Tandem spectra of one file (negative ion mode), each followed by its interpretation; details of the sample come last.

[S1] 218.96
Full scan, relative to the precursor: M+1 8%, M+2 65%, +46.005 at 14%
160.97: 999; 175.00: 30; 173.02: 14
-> The ion is C8H5Cl2O3-. This scan alone may not settle the call. Retention 8.3 min. CE 35.

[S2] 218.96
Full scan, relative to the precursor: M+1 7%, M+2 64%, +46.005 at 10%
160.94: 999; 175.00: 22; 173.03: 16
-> The ion is C8H5Cl2O3-. This scan alone may not settle the call. Retention 8.3 min. CE 35.

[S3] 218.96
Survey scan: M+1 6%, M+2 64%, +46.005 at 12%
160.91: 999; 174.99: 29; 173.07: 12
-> The ion is C8H5Cl2O3-. This scan alone may not settle the call. Retention 8.3 min. CE 35.

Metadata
Listed for the study as a whole: Jatropha curcas, blank sample
Instrument: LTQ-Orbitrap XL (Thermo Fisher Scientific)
Sample: isolate: KDRI2022_SE15_JC0004; organism: Jatropha curcas; dev stage: stage 4
Title: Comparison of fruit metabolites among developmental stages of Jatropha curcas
